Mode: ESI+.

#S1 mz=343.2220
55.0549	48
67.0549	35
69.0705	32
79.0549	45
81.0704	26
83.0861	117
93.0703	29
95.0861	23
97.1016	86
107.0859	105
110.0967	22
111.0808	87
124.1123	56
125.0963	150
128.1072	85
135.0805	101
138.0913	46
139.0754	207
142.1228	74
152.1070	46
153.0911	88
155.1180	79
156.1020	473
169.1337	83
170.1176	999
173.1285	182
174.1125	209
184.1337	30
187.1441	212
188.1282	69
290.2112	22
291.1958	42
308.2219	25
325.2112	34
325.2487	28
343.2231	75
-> By mass alone: 174.1125 C8H16NO3+, 173.1285 C8H17N2O2+, 170.1176 C9H16NO2+, 156.1020 C8H14NO2+, 125.0963 C8H13O+. Candidate ion formulas, none certain: C17H31N2O5+, score 0.76. Top candidate: [M+H]+ of C17H30N2O5. Energy setting: 30.

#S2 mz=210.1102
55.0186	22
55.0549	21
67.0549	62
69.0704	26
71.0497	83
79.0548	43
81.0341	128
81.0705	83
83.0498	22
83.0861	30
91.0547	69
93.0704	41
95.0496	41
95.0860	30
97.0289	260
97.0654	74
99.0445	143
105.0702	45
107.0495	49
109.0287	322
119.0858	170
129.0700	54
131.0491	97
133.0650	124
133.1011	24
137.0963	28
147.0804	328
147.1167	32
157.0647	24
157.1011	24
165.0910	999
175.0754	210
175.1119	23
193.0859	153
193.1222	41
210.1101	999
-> By mass alone: 99.0445 C5H7O2+, 97.0654 C6H9O+, 81.0705 C6H9+, 71.0497 C4H7O+. Energy setting: 30.

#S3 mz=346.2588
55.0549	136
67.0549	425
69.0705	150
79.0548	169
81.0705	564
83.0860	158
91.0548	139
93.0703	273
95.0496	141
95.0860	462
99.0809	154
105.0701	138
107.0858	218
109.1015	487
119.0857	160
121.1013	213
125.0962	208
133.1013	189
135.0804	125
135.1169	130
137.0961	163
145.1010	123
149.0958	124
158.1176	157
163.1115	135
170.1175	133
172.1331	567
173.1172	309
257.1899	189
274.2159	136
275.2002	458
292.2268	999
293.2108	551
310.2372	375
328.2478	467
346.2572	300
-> Neutral losses: 2 H2O to 310.2372, 3 H2O to 292.2268. The ion is C18H36NO5+. (p = 1.00). Energy setting: 30.

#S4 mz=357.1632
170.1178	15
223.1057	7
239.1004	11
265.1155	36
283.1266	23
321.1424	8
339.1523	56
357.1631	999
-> Neutral losses: H2O to 339.1523, 2 H2O to 321.1424. Tentative composition C14H26N2NaO7+. (p = 0.72). Energy setting: 30.

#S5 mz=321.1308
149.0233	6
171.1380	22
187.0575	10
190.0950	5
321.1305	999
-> Tentative composition C15H22NaO6+. (p = 0.68). Energy setting: 30.

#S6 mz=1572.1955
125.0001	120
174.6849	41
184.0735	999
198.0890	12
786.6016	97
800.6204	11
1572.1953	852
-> Tentatively the lipid PC 36:2 (C44H84NO8P, [2M+H]+). This ion alone may not settle the call. (p = 0.67). Energy setting: 30.

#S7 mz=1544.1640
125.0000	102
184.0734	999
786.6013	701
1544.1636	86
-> Tentative composition C86H165N2O16P2+. Energy setting: 30.

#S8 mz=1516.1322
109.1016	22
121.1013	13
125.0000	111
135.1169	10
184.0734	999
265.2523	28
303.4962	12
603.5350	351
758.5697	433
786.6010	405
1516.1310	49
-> The ion is C84H161N2O16P2+. This ion alone may not settle the call. Some main peaks are unassigned, so the spectrum may be mixed. Energy setting: 30.

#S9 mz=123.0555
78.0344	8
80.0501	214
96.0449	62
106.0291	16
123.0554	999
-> Neutral losses: HCN to 96.0449, HNCO to 80.0501. Likely Nicotinamide, NC(=O)c1cccnc1 (C6H6N2O, [M+H]+). Likely class: Pyridines and derivatives. (p = 0.89). Energy setting: 30.
Chance of each structure for C6H6N2O [M+H]+: Nicotinamide, NC(=O)c1cccnc1 (89%); none of these (11%)

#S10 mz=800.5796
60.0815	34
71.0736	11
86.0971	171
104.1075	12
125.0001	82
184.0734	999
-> Tentative composition C44H83NO9P+. Likely class: Glycerophospholipids. (p = 0.88). Energy setting: 30.

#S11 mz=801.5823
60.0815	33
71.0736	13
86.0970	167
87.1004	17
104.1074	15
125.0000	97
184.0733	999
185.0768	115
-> Tentative composition C44H83NO9P+. Likely class: Glycerophospholipids. What was isolated is the M+1 isotope of that ion. (p = 0.87). Energy setting: 30.

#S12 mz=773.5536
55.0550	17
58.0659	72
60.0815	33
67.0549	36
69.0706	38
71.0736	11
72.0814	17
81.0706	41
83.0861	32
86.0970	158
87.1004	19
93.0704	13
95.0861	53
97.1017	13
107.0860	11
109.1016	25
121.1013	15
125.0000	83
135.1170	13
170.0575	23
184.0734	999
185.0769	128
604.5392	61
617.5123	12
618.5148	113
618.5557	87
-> By mass alone: 95.0861 C7H11+, 86.0970 C5H12N+. Energy setting: 30.

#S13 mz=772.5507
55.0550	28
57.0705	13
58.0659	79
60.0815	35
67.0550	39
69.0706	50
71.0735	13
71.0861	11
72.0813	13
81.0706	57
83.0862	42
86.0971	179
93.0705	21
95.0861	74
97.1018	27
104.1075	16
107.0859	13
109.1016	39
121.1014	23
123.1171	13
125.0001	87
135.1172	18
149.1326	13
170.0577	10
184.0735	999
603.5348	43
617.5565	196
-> By mass alone: 95.0861 C7H11+, 86.0971 C5H12N+. Energy setting: 30.

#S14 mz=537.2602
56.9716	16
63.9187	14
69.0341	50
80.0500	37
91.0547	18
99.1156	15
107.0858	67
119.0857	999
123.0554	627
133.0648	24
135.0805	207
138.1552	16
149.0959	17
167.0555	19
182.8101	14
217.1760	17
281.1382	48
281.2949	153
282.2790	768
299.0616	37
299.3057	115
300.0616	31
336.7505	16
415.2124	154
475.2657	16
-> By mass alone: 135.0805 C9H11O+, 123.0554 C6H7N2O+, 119.0857 C9H11+, 107.0858 C8H11+. Energy setting: 30.

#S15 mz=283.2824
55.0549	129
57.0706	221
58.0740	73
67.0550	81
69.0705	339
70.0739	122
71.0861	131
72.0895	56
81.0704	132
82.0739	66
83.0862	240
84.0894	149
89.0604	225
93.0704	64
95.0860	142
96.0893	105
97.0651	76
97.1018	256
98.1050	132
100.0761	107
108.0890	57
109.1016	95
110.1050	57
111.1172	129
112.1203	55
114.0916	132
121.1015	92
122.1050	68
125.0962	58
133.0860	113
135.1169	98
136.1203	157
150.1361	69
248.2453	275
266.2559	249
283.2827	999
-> Neutral losses: NH3 to 266.2559, H2O + NH3 to 248.2453. By mass alone: 83.0862 C6H11+, 81.0704 C6H9+, 71.0861 C5H11+, 69.0705 C5H9+. Energy setting: 30.
